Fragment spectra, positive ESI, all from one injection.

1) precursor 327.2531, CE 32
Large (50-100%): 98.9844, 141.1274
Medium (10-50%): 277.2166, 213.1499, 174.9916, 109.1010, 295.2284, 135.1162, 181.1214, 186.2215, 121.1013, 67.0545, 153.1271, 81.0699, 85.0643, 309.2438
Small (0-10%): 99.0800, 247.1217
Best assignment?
Ion formula probably C19H35O4+. (p = 0.53). Retention 14.0 min.
Peak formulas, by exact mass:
- m/z 309.2438 C19H33O3+ (H2O lost)
- m/z 277.2166 C18H29O2+ (CH6O2 lost)
- m/z 153.1271 C10H17O+
- m/z 141.1274 C9H17O+
- m/z 135.1162 C10H15+
- m/z 121.1013 C9H13+
- m/z 109.1010 C8H13+
- m/z 99.0800 C6H11O+
- m/z 85.0643 C5H9O+
- m/z 81.0699 C6H9+
- m/z 67.0545 C5H7+

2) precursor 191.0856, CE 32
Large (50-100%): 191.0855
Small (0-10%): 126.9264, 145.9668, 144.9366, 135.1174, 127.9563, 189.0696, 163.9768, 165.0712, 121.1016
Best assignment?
No confident match or formula. Retention 14.1 min.

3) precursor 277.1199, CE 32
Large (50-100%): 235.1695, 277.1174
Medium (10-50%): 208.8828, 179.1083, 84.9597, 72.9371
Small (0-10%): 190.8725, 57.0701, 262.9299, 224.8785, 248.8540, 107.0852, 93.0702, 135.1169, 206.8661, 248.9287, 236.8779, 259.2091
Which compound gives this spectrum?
By mass alone: 135.1169 C10H15+, 107.0852 C8H11+, 93.0702 C7H9+, 57.0701 C4H9+. Retention 14.1 min.

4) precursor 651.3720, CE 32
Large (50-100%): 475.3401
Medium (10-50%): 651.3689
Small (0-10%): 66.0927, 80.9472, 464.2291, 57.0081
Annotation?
Precursor loses C6H8O6 to 475.3401. Retention 14.1 min.

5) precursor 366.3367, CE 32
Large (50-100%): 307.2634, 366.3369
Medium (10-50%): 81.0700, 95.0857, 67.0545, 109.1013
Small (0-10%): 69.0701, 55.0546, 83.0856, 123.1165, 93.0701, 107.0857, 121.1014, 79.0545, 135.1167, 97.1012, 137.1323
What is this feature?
Tentatively the lipid FA 18:2 ester of choline (C23H44NO2, [M]+). (p = 0.65). Retention 14.1 min.
Peak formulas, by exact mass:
- m/z 366.3369 precursor
- m/z 307.2634 C20H35O2+ (C3H9N lost)
- m/z 123.1165 C9H15+
- m/z 109.1013 C8H13+
- m/z 95.0857 C7H11+
- m/z 83.0856 C6H11+
- m/z 81.0700 C6H9+
- m/z 69.0701 C5H9+
- m/z 67.0545 C5H7+
- m/z 55.0546 C4H7+

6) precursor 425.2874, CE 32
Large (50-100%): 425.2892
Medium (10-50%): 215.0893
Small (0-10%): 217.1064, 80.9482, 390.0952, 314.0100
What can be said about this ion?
Ion formula probably C22H42NaO6+. (p = 0.52). Retention 14.1 min.
Peak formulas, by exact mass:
- m/z 425.2892 precursor
- m/z 217.1064 C10H17O5+
- m/z 215.0893 C8H16NaO5+

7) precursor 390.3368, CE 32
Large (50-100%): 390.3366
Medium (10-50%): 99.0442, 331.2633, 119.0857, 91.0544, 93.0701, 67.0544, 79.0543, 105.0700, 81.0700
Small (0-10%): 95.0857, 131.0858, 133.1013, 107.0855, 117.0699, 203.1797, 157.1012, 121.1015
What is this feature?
Probably FA 20:4 ester of choline, C25H44NO2, as [M]+. (p = 0.72). Retention 14.1 min.
Peak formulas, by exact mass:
- m/z 390.3366 precursor
- m/z 331.2633 C22H35O2+ (C3H9N lost)
- m/z 203.1797 C15H23+
- m/z 157.1012 C12H13+
- m/z 133.1013 C10H13+
- m/z 131.0858 C10H11+
- m/z 121.1015 C9H13+
- m/z 119.0857 C9H11+
- m/z 117.0699 C9H9+
- m/z 107.0855 C8H11+
- m/z 105.0700 C8H9+
- m/z 99.0442 C5H7O2+
- m/z 95.0857 C7H11+
- m/z 93.0701 C7H9+
- m/z 91.0544 C7H7+
- m/z 81.0700 C6H9+
- m/z 79.0543 C6H7+
- m/z 67.0544 C5H7+

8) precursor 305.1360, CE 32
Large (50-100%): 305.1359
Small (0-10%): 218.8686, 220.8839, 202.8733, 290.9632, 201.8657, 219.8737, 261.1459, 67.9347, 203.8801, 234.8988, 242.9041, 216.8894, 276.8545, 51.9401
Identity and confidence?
Composition C15H22NaO5+; not identified further. Another ion of the same compound would help confirm this. Retention 14.1 min.

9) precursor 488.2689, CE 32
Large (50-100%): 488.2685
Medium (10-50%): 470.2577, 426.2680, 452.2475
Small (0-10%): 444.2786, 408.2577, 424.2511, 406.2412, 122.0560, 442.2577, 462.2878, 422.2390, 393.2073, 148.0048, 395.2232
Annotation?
Precursor loses H2O to 470.2577, 2 H2O to 452.2475, CO2 to 444.2786. Retention 14.1 min.

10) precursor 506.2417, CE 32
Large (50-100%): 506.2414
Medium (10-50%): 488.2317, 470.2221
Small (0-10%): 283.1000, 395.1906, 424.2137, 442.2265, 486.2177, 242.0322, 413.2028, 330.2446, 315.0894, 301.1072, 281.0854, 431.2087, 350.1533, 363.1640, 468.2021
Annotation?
Precursor loses H2O to 488.2317, 2 H2O to 470.2221, CH2O2 + H2O to 442.2265, C2H5NO2 to 431.2087. Retention 14.1 min.

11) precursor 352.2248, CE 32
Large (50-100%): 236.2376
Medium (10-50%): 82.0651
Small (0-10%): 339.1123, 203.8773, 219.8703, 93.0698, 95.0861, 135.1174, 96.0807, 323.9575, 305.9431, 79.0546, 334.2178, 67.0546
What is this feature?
Composition C16H35NO5P+; not identified further. Some main peaks are unassigned, so the spectrum may be mixed. Retention 14.1 min.

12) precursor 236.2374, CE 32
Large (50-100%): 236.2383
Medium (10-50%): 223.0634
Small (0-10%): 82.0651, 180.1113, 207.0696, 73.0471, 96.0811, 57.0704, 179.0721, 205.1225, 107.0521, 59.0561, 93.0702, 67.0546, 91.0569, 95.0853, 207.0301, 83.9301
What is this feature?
Composition C16H30N+; not identified further. Possibly formed in the source. The spectrum may be mixed. Retention 14.1 min.

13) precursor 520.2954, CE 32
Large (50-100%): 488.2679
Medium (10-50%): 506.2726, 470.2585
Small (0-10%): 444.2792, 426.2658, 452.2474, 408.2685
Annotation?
Unassigned. Retention 14.1 min.

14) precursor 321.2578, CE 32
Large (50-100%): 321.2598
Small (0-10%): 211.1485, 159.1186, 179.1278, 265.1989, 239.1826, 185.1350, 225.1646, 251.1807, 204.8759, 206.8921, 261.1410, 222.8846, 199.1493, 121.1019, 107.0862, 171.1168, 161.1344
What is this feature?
Composition C24H33+; not identified further. Possibly formed in the source. Retention 14.1 min.

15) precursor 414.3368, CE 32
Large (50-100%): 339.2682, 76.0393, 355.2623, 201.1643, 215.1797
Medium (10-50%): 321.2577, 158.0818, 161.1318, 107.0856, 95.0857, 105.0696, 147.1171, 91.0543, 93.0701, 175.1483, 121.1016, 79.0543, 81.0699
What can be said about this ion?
Ion formula probably C27H44NO2+. (p = 0.69) The spectrum may be mixed. Retention 14.1 min.
Possible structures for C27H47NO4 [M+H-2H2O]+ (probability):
- CC(CCC(=O)NCCCO)C1CCC2C3CC(O)C4CC(O)CCC4(C)C3CCC12C, p=0.30
- CC(CCC(=O)O)C1CCC2C3C(O)CC4CC(NCCCO)CCC4(C)C3CCC12C, p=0.15
- CC(CCC(=O)NCCCO)C1CCC2C3CCC4CC(O)CCC4(C)C3CC(O)C12C, p=0.05
- none of these, p=0.50
Peak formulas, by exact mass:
- m/z 355.2623 C24H35O2+ (C3H9N lost)
- m/z 339.2682 C24H35O+ (C3H9NO lost)
- m/z 321.2577 C24H33+ (C3H11NO2 lost)
- m/z 215.1797 C16H23+
- m/z 201.1643 C15H21+
- m/z 175.1483 C13H19+
- m/z 161.1318 C12H17+
- m/z 147.1171 C11H15+
- m/z 121.1016 C9H13+
- m/z 107.0856 C8H11+
- m/z 105.0696 C8H9+
- m/z 95.0857 C7H11+
- m/z 93.0701 C7H9+
- m/z 91.0543 C7H7+
- m/z 81.0699 C6H9+
- m/z 79.0543 C6H7+
- m/z 76.0393 C2H6NO2+

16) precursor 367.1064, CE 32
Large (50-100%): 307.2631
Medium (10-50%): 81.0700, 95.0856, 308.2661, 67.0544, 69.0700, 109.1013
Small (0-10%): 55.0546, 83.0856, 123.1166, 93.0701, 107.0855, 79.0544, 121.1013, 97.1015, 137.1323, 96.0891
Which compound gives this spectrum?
By mass alone: 123.1166 C9H15+, 109.1013 C8H13+, 95.0856 C7H11+, 83.0856 C6H11+, 81.0700 C6H9+, 69.0700 C5H9+, 67.0544 C5H7+, 55.0546 C4H7+. The spectrum may be mixed. Retention 14.1 min.

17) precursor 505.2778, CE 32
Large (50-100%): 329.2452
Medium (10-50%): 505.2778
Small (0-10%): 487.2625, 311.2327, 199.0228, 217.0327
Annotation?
C26H42NaO8+; most likely C26H42O8 as [M+Na]+. No structure assigned. (p = 0.90). Retention 14.1 min.
Peak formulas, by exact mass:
- m/z 505.2778 precursor
- m/z 329.2452 C20H34NaO2+

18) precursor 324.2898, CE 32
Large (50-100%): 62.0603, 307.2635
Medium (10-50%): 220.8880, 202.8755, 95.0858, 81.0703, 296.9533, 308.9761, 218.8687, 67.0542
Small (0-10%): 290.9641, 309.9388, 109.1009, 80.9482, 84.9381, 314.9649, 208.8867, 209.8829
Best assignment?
Precursor loses NH3 to 307.2635. Ranked ion formulas (unconfirmed): C20H38NO2+ (score 0.84, explains 42%). Top candidate: [M+H]+ of C20H37NO2. Assuming C20H38NO2+: fragments: 307.2635 C20H35O2+, 109.1009 C8H13+, 95.0858 C7H11+, 81.0703 C6H9+, 67.0542 C5H7+, 62.0603 C2H8NO+. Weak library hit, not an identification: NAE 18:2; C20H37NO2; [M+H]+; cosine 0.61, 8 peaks. The spectrum may be mixed. Retention 14.2 min.

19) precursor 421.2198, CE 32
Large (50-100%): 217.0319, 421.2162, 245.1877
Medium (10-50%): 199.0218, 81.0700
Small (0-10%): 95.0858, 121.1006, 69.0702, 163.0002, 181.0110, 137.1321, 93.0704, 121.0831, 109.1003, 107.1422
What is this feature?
Precursor loses C6H8O6 to 245.1877. Ranked ion formulas (unconfirmed): C21H34NaO7+ (score 0.66, explains 85%). Top candidate: [M+Na]+ of C21H34O7. Assuming C21H34NaO7+: main product ions: 245.1877 C15H26NaO+, 217.0319 C6H10NaO7+, 199.0218 C6H8NaO6+, 181.0110 C6H6NaO5+, 163.0002 C6H4NaO4+, 121.1006 C9H13+, 95.0858 C7H11+, 81.0700 C6H9+, 69.0702 C5H9+. Retention 14.2 min.

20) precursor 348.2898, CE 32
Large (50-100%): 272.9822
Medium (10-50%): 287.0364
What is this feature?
Composition C22H38NO2+; not identified further. A better scan would help confirm this. The spectrum may be mixed. Retention 14.2 min.

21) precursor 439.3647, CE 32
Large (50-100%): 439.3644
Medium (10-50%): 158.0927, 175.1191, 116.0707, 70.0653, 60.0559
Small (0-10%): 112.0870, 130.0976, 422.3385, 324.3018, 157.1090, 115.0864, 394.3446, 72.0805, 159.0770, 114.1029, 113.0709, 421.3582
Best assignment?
Tentatively the lipid FA 18:1 amide of arginine (C24H46N4O3, [M+H]+). (p = 0.52). Retention 14.2 min.
Peak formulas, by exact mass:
- m/z 439.3644 precursor
- m/z 422.3385 C24H44N3O3+ (NH3 lost)
- m/z 324.3018 C19H38N3O+
- m/z 175.1191 C6H15N4O2+
- m/z 158.0927 C6H12N3O2+
- m/z 130.0976 C5H12N3O+
- m/z 116.0707 C5H10NO2+
- m/z 112.0870 C5H10N3+
- m/z 70.0653 C4H8N+

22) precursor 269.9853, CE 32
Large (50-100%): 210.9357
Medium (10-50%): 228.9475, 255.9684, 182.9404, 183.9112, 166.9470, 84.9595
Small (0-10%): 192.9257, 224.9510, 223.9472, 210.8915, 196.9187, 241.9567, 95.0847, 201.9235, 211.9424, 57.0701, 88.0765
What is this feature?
Likely inorganic or metal-containing ion. (p = 0.80). Retention 14.2 min.

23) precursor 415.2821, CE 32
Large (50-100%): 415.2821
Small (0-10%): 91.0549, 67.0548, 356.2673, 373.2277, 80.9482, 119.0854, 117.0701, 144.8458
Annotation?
Ion formula probably C24H40NaO4+. A better scan would help confirm this. Retention 14.2 min.

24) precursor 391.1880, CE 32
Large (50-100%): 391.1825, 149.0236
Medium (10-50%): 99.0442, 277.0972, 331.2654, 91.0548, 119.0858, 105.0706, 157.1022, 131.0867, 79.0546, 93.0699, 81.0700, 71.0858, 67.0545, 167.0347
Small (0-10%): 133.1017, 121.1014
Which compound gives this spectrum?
By mass alone: 133.1017 C10H13+, 121.1014 C9H13+, 119.0858 C9H11+, 99.0442 C5H7O2+, 93.0699 C7H9+, 91.0548 C7H7+, 81.0700 C6H9+, 79.0546 C6H7+, 71.0858 C5H11+, 67.0545 C5H7+. Often a marker: 91.0548 (benzyl or tropylium); isomers are possible. Retention 14.3 min.

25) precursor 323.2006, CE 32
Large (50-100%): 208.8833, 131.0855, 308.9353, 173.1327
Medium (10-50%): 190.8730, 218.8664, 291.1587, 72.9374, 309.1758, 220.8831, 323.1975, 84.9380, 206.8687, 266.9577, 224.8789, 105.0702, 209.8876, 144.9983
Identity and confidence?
By mass alone: 173.1327 C13H17+, 131.0855 C10H11+, 105.0702 C8H9+. The spectrum may be mixed. Retention 14.3 min.

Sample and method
Source: Homo sapiens
Acquired on: Thermo Q Exactive HF-X Orbitrap
Study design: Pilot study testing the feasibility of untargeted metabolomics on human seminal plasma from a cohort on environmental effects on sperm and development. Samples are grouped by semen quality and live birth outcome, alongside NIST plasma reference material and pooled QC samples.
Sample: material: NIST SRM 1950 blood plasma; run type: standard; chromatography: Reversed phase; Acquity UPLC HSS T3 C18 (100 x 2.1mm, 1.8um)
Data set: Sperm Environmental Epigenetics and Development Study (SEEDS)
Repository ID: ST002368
